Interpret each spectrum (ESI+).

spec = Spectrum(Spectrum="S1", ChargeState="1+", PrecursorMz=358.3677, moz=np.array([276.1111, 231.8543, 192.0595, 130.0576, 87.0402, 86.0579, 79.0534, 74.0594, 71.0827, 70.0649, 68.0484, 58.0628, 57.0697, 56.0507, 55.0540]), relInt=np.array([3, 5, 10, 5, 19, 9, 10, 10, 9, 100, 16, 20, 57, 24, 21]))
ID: Peaks explained: 70.0649 C4H8N+, 57.0697 C4H9+, 56.0507 C3H6N+. Tentatively Stearyldiethanolamine, CCCCCCCCCCCCCCCCCCN(CCO)CCO or a related isomer (C22H47NO2, [M+H]+). Class: Organonitrogen compounds. RT 2.8 min.
Possible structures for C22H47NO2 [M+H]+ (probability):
  Stearyldiethanolamine, CCCCCCCCCCCCCCCCCCN(CCO)CCO, p=0.52
  something else, p=0.48

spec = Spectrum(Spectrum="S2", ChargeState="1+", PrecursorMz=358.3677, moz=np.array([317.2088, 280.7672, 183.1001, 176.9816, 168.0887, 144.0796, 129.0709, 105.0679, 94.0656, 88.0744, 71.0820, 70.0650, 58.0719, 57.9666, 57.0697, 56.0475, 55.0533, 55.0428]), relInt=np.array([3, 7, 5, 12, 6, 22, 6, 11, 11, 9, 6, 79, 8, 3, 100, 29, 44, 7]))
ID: C22H48NO2+; most likely C22H47NO2 as [M+H]+. No structure assigned. RT 2.8 min.
Possible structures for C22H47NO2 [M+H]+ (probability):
  Stearyldiethanolamine, CCCCCCCCCCCCCCCCCCN(CCO)CCO, p=0.18
  CC(CCOCCNCCOCCC(C)CC(C)(C)C)CC(C)(C)C, p=0.03
  something else, p=0.79

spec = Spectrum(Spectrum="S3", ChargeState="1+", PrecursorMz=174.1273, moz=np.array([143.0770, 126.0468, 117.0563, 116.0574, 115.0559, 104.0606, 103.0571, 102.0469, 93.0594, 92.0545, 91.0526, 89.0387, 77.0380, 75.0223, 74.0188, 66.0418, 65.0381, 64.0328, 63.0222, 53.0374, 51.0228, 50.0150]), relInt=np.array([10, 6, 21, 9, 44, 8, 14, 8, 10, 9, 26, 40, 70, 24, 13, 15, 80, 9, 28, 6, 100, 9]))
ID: Tentatively 2,2,4-Trimethyl-1,2-dihydroquinoline, CC1=CC(C)(C)Nc2ccccc21 (C12H15N, [M+H]+). RT 2.8 min.
Possible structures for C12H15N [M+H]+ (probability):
  2,2,4-Trimethyl-1,2-dihydroquinoline, CC1=CC(C)(C)Nc2ccccc21, p=0.55
  something else, p=0.45

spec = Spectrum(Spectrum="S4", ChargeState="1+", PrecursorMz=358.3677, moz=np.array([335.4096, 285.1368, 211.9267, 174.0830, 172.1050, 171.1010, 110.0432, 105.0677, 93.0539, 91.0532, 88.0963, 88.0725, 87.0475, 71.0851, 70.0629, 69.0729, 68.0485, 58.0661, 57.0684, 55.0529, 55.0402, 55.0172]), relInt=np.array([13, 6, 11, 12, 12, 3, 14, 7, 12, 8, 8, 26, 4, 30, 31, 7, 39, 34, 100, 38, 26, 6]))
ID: Fragments: 68.0485 C4H6N+, 57.0684 C4H9+. Tentative composition C22H48NO2+. RT 2.8 min.

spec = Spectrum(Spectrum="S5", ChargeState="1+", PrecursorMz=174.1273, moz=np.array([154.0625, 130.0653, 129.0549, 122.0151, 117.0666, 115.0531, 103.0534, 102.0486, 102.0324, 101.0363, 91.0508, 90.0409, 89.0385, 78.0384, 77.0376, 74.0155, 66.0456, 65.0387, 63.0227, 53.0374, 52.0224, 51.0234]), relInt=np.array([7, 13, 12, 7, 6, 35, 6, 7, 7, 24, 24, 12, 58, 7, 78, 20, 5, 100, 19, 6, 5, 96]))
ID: Mass differences fit C3H9N to 115.0531. Tentatively 2,2,4-Trimethyl-1,2-dihydroquinoline, CC1=CC(C)(C)Nc2ccccc21 (C12H15N, [M+H]+). RT 2.8 min.
Possible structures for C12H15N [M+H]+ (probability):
  2,2,4-Trimethyl-1,2-dihydroquinoline, CC1=CC(C)(C)Nc2ccccc21, p=0.55
  something else, p=0.45

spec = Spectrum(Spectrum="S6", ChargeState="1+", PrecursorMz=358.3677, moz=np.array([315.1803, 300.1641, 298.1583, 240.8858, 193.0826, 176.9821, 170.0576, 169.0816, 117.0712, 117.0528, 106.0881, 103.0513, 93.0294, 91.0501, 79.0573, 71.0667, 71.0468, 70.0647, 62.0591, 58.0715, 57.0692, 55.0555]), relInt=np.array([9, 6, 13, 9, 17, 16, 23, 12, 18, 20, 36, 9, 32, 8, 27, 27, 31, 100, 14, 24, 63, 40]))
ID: Peaks explained: 70.0647 C4H8N+, 57.0692 C4H9+, 55.0555 C4H7+. C22H48NO2+; most likely C22H47NO2 as [M+H]+. No structure assigned. Much of the strong signal is not assigned to this ion. RT 2.9 min.

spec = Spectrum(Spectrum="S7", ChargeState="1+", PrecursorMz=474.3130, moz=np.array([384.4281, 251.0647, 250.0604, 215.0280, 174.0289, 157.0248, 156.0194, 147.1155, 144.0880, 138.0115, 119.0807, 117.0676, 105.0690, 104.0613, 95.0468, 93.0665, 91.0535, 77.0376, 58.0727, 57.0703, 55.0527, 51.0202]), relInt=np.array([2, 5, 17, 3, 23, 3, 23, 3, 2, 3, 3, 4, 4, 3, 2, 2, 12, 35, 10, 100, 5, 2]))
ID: Fragment formulas: 250.0604 C12H13NO3P+, 91.0535 C7H7+, 77.0376 C6H5+, 57.0703 C4H9+. Tentative composition C28H45NO3P+. Class: Benzene and substituted derivatives. RT 2.9 min.
Possible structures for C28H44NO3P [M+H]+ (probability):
  CC(C)(C)c1ccc(OP(N)(=O)Oc2ccc(C(C)(C)C)cc2C(C)(C)C)c(C(C)(C)C)c1 (in silico), p=0.15
  something else, p=0.85

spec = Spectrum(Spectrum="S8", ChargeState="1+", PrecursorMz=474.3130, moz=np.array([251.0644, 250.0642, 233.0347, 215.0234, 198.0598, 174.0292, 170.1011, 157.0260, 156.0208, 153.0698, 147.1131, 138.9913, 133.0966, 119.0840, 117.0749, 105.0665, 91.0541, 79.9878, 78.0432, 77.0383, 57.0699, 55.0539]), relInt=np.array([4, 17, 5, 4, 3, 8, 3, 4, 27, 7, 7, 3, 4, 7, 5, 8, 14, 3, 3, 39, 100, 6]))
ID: Peaks explained: 77.0383 C6H5+, 57.0699 C4H9+. Tentative composition C28H45NO3P+. RT 2.9 min.
Possible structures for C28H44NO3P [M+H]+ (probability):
  CC(C)(C)c1ccc(OP(N)(=O)Oc2ccc(C(C)(C)C)cc2C(C)(C)C)c(C(C)(C)C)c1 (in silico), p=0.15
  something else, p=0.85

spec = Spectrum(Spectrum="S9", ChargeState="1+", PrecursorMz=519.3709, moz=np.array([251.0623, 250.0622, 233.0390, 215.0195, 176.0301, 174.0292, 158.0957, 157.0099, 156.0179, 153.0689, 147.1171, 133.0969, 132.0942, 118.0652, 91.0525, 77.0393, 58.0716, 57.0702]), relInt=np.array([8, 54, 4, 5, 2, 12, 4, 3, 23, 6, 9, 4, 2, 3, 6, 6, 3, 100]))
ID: By mass alone: 147.1171 C11H15+, 57.0702 C4H9+. No confident formula. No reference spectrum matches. RT 2.9 min.

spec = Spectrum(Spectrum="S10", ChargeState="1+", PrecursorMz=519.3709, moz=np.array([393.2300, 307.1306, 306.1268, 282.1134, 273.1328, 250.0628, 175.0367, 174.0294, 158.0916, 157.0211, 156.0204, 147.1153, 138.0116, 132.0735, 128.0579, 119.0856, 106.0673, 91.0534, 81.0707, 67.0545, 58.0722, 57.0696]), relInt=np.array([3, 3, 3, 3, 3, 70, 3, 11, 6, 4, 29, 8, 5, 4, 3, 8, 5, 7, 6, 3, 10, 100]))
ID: By mass alone: 119.0856 C9H11+, 81.0707 C6H9+, 57.0696 C4H9+. No confident formula. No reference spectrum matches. RT 2.9 min.

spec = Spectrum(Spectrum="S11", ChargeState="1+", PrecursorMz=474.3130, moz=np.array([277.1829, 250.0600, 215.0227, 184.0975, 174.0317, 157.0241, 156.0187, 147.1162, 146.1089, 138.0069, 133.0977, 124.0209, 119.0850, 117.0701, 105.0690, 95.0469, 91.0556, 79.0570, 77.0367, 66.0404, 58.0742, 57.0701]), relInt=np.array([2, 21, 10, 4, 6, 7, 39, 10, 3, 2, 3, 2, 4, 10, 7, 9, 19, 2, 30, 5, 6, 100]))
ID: Fragment formulas: 250.0600 C12H13NO3P+, 117.0701 C9H9+, 77.0367 C6H5+, 57.0701 C4H9+. Tentative composition C28H45NO3P+. Class: Benzene and substituted derivatives. RT 2.9 min.
Possible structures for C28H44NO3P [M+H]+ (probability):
  CC(C)(C)c1ccc(OP(N)(=O)Oc2ccc(C(C)(C)C)cc2C(C)(C)C)c(C(C)(C)C)c1 (in silico), p=0.15
  something else, p=0.85

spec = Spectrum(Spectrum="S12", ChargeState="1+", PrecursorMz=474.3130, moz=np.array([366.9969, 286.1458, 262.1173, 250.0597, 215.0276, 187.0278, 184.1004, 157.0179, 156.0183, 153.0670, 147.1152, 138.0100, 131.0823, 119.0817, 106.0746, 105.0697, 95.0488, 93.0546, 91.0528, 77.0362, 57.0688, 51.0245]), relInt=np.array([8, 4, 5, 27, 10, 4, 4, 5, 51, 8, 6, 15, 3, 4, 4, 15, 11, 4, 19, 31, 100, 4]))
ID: Tentative composition C28H45NO3P+. Class: Benzene and substituted derivatives. RT 2.9 min.
Possible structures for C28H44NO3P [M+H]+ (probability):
  CC(C)(C)c1ccc(OP(N)(=O)Oc2ccc(C(C)(C)C)cc2C(C)(C)C)c(C(C)(C)C)c1 (in silico), p=0.15
  something else, p=0.85

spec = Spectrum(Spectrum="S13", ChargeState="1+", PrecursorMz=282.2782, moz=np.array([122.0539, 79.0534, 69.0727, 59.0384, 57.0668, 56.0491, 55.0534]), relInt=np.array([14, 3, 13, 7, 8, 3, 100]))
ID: Composition C18H36NO+; not identified further. This scan alone may not settle the call. RT 3.0 min.

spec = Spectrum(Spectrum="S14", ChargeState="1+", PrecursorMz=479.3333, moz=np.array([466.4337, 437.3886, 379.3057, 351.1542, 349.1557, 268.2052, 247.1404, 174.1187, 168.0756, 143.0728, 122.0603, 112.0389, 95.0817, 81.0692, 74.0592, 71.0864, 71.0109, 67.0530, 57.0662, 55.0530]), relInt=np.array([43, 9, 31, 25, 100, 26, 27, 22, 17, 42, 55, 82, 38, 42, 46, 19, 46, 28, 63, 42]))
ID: By mass alone: 74.0592 C3H8NO+, 71.0864 C5H11+, 71.0109 C3H3O2+, 55.0530 C4H7+. No confident formula. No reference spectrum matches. RT 3.0 min.

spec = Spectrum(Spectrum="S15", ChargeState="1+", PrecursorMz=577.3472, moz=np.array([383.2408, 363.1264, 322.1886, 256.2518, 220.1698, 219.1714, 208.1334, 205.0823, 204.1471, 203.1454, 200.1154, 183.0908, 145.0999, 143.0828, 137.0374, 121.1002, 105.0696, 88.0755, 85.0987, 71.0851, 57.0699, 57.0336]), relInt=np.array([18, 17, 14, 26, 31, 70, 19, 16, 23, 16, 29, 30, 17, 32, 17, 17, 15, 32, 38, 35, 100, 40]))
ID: By mass alone: 105.0696 C8H9+, 88.0755 C4H10NO+, 71.0851 C5H11+, 57.0699 C4H9+, 57.0336 C3H5O+. No confident formula. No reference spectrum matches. RT 3.0 min.

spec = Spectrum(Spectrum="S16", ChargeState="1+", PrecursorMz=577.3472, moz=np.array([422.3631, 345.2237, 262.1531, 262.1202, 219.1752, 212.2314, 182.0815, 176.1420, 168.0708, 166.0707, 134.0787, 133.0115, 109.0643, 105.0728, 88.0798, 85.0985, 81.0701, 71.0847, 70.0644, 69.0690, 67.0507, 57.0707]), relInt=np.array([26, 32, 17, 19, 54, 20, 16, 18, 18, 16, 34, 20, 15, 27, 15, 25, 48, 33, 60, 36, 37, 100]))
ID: By mass alone: 81.0701 C6H9+, 71.0847 C5H11+, 70.0644 C4H8N+, 69.0690 C5H9+, 57.0707 C4H9+. Possible markers: 70.0644 (proline immonium). No confident formula. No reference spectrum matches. RT 3.0 min.

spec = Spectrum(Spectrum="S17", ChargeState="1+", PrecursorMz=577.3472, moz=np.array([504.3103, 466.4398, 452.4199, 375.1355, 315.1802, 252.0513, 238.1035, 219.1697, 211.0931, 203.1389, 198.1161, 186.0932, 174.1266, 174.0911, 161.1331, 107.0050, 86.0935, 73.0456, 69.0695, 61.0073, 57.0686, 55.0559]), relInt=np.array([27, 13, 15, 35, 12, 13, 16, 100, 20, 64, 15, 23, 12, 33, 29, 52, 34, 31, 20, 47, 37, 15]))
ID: By mass alone: 69.0695 C5H9+, 57.0686 C4H9+. No confident formula. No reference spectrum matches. RT 3.0 min.

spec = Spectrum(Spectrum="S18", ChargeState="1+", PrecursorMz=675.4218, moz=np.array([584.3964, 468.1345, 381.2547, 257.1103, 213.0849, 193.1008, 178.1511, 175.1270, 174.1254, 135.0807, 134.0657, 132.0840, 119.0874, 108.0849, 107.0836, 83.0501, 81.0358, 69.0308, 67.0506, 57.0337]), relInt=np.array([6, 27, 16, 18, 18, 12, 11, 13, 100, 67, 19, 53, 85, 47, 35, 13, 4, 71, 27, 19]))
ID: By mass alone: 83.0501 C5H7O+, 57.0337 C3H5O+. No confident formula. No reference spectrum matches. RT 3.1 min.

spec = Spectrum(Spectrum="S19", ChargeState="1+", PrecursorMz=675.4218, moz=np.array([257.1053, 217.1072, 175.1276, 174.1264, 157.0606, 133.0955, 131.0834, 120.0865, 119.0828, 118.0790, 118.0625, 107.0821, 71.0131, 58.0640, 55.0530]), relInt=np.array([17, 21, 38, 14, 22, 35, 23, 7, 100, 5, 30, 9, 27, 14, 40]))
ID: By mass alone: 133.0955 C5H13N2O2+, 71.0131 C3H3O2+, 58.0640 C3H8N+, 55.0530 C4H7+. No confident formula. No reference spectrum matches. RT 3.1 min.

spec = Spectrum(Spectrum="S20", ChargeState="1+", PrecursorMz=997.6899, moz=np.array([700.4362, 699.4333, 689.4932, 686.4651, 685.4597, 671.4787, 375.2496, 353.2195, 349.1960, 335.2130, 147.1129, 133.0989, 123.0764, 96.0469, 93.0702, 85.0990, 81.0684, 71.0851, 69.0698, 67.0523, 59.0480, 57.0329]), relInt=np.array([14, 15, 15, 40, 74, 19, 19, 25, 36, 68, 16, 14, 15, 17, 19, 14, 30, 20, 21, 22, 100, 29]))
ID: Tentative composition C57H98NaO12+. This scan alone may not settle the call. RT 3.3 min.

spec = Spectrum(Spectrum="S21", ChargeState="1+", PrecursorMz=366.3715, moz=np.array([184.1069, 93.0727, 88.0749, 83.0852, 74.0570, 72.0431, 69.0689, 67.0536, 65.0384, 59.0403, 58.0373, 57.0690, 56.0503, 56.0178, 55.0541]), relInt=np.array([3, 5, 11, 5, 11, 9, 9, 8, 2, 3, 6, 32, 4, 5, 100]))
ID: Tentative formulas, best first: C24H48NO+, score 0.89. Top candidate: [M+H]+ of C24H47NO. Under C24H48NO+: assigned ions: 88.0749 C4H10NO+, 72.0431 C3H6NO+, 69.0689 C5H9+, 67.0536 C5H7+, 57.0690 C4H9+, 55.0541 C4H7+. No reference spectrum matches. RT 3.3 min.

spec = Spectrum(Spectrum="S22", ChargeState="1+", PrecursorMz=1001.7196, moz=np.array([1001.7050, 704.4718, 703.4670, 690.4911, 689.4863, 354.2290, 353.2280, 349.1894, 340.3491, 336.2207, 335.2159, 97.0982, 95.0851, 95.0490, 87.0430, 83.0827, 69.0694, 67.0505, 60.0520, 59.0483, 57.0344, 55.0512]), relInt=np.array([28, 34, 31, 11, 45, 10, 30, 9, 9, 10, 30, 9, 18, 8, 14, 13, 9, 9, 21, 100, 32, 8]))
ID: Tentative composition C57H102NaO12+. RT 3.3 min.

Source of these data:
Sample origin: Antarctic bacteria
Mass spectrometer: Agilent QTOF
Medium: IMA
Project: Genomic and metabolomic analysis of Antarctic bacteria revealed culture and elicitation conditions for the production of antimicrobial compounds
